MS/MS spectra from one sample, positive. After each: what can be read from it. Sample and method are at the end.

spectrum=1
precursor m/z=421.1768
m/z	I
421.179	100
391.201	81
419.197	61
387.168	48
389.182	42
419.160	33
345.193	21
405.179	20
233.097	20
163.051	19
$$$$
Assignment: No formula scored well. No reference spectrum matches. Retention 0.8 min.

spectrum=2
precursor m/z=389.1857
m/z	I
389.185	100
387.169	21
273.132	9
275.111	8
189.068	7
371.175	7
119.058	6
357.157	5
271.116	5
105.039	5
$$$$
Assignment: Best ion formula, uncertain: C24H25N2O3+. Retention 0.8 min.

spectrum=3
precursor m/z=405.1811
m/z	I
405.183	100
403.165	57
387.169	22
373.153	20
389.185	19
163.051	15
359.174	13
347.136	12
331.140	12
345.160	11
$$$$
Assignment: Best ion formula, uncertain: C24H25N2O4+. This scan alone may not settle the call. Retention 0.8 min.

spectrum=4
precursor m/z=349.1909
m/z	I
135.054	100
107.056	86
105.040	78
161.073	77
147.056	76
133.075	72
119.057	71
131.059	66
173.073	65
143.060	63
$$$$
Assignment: By mass alone: 143.060 C9H7N2+. No formula scored well. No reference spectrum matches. Retention 0.8 min.

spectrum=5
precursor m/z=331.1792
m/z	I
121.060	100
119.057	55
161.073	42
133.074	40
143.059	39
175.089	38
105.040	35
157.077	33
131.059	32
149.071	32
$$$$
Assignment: No formula scored well. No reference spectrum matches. Retention 0.8 min.

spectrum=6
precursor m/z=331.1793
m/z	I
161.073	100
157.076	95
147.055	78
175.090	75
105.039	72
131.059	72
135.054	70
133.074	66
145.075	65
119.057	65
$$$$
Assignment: No formula scored well. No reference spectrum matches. Retention 0.8 min.

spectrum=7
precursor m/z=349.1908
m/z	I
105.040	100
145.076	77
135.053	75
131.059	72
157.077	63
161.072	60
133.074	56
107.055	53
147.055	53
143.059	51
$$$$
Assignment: No formula scored well. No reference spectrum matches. Retention 0.8 min.

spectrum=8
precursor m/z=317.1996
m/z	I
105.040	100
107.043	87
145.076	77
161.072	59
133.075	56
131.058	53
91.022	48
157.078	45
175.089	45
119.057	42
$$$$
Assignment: No formula scored well. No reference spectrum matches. Retention 0.9 min.

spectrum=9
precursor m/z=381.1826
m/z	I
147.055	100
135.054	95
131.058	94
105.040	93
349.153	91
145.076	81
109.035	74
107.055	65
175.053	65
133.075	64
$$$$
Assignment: Best ion formula, uncertain: C22H25N2O4+. This scan alone may not settle the call. Retention 0.9 min.

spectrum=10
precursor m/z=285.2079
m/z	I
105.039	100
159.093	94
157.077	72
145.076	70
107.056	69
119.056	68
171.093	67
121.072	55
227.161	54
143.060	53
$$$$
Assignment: By mass alone: 143.060 C9H7N2+. No formula scored well. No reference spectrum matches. Retention 0.9 min.

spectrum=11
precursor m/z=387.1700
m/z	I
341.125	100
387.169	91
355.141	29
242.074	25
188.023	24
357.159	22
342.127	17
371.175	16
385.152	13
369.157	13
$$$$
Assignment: Likely metal adduct ion. (p = 0.62). Retention 0.9 min.

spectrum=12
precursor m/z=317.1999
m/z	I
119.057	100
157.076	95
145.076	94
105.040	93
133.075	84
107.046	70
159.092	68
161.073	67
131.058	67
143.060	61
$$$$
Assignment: No formula scored well. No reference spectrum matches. Retention 0.9 min.

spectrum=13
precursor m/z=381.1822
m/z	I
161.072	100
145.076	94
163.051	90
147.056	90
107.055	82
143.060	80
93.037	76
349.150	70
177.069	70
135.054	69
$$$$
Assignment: Best ion formula, uncertain: C22H25N2O4+. This scan alone may not settle the call. Retention 0.9 min.

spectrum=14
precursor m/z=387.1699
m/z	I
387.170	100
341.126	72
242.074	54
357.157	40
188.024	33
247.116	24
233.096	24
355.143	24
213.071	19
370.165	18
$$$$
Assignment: Likely metal adduct ion. (p = 0.62). Retention 0.9 min.

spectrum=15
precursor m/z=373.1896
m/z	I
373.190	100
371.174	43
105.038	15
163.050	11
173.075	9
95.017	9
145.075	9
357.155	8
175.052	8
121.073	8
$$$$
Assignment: No formula scored well. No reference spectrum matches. Retention 0.9 min.

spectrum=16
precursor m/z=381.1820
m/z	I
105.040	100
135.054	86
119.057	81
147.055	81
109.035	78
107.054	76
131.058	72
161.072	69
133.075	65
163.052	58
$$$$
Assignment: Best ion formula, uncertain: C22H25N2O4+. This scan alone may not settle the call. Retention 0.9 min.

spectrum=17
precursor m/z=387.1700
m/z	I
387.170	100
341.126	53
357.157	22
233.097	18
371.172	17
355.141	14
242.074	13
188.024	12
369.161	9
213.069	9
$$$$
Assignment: Likely metal adduct ion. (p = 0.62). Retention 0.9 min.

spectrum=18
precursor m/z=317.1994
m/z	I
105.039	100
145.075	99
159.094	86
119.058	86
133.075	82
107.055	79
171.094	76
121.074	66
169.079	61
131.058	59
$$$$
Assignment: No formula scored well. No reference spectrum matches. Retention 0.9 min.

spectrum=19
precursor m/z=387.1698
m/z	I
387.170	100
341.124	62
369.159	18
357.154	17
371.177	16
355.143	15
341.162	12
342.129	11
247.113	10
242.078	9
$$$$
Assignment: Best ion formula, uncertain: C24H23N2O3+. This scan alone may not settle the call. Retention 1.0 min.

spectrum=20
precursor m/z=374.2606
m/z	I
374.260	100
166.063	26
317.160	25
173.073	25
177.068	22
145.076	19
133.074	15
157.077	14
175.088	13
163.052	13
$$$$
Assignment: No formula scored well. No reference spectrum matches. Retention 1.0 min.

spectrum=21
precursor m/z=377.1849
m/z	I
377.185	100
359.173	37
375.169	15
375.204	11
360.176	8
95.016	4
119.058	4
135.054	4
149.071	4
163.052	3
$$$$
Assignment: Losses from the precursor: H2O to 359.173. No formula scored well. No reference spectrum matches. Retention 1.0 min.

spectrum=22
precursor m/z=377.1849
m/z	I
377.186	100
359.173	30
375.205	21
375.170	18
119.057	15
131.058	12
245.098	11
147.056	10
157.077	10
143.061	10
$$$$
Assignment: Losses from the precursor: H2O to 359.173. By mass alone: 143.061 C9H7N2+. No formula scored well. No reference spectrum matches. Retention 1.1 min.

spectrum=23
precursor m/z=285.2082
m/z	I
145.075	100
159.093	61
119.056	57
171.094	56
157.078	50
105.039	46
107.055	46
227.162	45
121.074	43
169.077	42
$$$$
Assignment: No formula scored well. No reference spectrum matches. Retention 1.1 min.

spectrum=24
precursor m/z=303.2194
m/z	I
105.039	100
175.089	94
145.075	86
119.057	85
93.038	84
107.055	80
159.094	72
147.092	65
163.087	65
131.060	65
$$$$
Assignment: No formula scored well. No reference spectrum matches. Retention 1.1 min.

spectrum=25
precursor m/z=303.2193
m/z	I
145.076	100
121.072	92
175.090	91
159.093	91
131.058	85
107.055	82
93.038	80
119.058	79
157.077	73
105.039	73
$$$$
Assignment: No formula scored well. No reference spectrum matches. Retention 1.2 min.

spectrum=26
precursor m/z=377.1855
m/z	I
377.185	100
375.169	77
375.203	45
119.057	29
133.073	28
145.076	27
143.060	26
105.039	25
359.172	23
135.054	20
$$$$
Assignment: No formula scored well. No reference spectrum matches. Retention 1.2 min.

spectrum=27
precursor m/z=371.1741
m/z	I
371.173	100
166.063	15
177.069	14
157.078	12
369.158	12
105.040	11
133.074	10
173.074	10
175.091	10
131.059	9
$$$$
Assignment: No formula scored well. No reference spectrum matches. Retention 1.2 min.

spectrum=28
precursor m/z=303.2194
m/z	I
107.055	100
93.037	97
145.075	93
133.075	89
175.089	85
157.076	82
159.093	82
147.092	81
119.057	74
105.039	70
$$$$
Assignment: No formula scored well. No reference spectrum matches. Retention 1.2 min.

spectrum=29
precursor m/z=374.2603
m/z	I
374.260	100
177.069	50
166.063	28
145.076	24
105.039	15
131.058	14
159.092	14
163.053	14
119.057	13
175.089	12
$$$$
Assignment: No formula scored well. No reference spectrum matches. Retention 1.2 min.

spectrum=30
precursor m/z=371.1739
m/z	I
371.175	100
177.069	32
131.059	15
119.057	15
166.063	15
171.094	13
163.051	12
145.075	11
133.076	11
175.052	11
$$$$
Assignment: No formula scored well. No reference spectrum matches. Retention 1.2 min.

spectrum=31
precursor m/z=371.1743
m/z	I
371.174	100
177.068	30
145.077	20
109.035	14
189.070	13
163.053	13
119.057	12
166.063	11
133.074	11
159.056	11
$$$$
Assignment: No formula scored well. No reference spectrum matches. Retention 1.2 min.

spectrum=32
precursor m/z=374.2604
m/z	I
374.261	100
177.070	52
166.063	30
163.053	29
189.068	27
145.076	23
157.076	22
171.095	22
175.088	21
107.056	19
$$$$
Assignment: No formula scored well. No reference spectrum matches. Retention 1.3 min.

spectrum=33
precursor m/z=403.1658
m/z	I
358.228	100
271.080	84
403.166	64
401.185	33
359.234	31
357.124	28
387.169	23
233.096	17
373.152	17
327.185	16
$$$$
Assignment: Losses from the precursor: C2H6O to 357.124. No formula scored well. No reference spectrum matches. Retention 1.3 min.

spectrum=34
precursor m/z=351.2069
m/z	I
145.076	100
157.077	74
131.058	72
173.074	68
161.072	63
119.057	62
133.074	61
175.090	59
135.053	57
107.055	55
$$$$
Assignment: No formula scored well. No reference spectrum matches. Retention 1.3 min.

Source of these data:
Organism or sample type: Sarcophyton glaucum
Mass spectrometer: maXis
Genotype: clade D
Latitude and longitude as deposited: 7.54 N, 134.47 E
Method: C18 reverse phase, ESI positive, maXis
Extract: dichloromethane-methanol (1:1)
Material: soft coral tissue, dried
Dataset: Sarcophyton coral samples from Palau
Tags: coral
